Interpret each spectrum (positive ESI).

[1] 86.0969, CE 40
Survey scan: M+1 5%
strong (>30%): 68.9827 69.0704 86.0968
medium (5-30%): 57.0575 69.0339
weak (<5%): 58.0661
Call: C5H12N+; most likely C5H11N as [M+H]+. No structure assigned. Estimated probability 0.79. Retention 2.5 min.
Possible structures for C5H11N [M+H]+ (probability): Piperidine, C1CCNCC1 45%; Cyclopentylamine, NC1CCCC1 12%; pent-1-en-2-amine, C=C(N)CCC 6%; pentan-2-imine, CCCC(C)=N 5%; 2-methylbutan-1-imine, CCC(C)C=N 4%; not listed 28%
Fragment ions: 58.0661 C3H8N+ (C2H4 lost); 69.0704 C5H9+ (NH3 lost); 86.0968 C5H12N+ precursor

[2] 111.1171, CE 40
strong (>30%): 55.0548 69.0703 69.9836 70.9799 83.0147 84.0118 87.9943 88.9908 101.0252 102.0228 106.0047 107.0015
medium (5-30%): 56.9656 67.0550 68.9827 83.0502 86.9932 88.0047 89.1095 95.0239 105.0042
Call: Ion formula C8H15+; adduct and structure open. May be an in-source fragment. Much of the strong signal is not assigned to this ion. The spectrum may be mixed. Retention 2.5 min.

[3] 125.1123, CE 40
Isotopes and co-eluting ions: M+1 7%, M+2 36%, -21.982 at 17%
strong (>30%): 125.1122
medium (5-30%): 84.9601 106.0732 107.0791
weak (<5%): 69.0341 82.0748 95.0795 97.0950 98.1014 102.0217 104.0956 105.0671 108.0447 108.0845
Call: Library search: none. Formula: undetermined. Precursor loses HCN to 98.1014. Retention 2.5 min.

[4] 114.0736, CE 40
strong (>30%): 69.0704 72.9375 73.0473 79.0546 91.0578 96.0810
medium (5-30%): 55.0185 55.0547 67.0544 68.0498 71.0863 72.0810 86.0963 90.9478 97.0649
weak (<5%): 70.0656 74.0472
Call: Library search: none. Formula: undetermined. The spectrum may be mixed. Retention 2.5 min.

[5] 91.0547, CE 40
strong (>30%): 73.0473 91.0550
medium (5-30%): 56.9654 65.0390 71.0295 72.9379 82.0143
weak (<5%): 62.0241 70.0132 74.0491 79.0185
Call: Likely siloxane background ion. Estimated probability 0.95. The spectrum may be mixed. Retention 2.5 min.

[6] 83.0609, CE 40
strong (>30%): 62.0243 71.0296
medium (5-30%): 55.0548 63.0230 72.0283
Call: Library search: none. Formula: undetermined. By mass alone: 55.0548 C4H7+. The spectrum may be mixed. Retention 2.5 min.

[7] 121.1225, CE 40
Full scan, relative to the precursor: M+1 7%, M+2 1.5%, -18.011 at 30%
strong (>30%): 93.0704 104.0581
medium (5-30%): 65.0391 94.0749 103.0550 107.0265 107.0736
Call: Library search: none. Formula: undetermined. Retention 2.5 min.

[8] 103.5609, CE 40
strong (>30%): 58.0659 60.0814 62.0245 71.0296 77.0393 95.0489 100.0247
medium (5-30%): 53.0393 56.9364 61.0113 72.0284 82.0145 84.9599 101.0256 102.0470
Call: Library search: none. Formula: undetermined. The spectrum may be mixed. Retention 2.5 min.

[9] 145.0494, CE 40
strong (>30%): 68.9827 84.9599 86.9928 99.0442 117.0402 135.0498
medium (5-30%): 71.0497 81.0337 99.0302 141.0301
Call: Ion formula C6H9O4+; adduct and structure open. Much of the strong signal is not assigned to this ion. The spectrum may be mixed. Retention 2.5 min.

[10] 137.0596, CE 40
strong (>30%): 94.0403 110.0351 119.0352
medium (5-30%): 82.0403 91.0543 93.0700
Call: Tentative composition C8H9O2+. This scan alone may not settle the call. The spectrum may be mixed. Retention 2.5 min.

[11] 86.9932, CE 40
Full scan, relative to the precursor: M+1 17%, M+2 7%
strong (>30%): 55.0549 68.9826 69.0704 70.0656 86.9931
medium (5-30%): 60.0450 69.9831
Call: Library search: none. Formula: undetermined. Precursor loses H2O to 68.9826. Retention 2.5 min.

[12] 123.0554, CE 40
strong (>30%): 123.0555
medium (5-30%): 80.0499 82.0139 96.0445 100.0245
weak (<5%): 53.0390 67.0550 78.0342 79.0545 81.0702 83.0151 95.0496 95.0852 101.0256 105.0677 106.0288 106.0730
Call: [M+H]+ of C6H6N2O, probably Nicotinamide, NC(=O)c1cccnc1. Class: Pyridines and derivatives. Estimated probability 0.70. The spectrum may be mixed. Retention 2.5 min.
Possible structures for C6H6N2O [M+H]+ (probability): Nicotinamide, NC(=O)c1cccnc1 70%; not listed 30%
Fragment ions: 53.0390 C4H5+ (C2H2N2O lost); 67.0550 C5H7+ (CN2O lost); 78.0342 C5H4N+ (CH3NO lost); 80.0499 C5H6N+ (HNCO lost); 96.0445 C5H6NO+ (HCN lost); 106.0288 C6H4NO+ (NH3 lost); 123.0555 C6H7N2O+ precursor

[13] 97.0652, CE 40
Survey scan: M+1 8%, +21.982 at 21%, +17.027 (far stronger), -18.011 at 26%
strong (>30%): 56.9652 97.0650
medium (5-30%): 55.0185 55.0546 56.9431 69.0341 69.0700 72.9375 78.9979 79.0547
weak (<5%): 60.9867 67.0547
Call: Tentative composition C6H9O+. Retention 2.5 min.

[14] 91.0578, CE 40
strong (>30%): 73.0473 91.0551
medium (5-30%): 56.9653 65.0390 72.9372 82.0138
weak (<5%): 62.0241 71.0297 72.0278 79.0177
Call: Likely siloxane background ion. This scan alone may not settle the call. Estimated probability 0.93. The spectrum may be mixed. Retention 2.5 min.

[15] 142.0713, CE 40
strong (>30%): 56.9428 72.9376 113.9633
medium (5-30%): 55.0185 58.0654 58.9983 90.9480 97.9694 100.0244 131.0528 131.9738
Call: Likely inorganic or metal-containing ion. Estimated probability 0.80. The spectrum may be mixed. Retention 2.5 min.

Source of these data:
Species: Homo sapiens
Acquired on: Thermo Orbitrap Exploris 120
Sample metadata: method: positive ion mode, C18; material: whole blood; chromatography: Reversed phase; ACQUITY UPLC BEH C18 (100 x 2.1mm,1.7um)
Dataset: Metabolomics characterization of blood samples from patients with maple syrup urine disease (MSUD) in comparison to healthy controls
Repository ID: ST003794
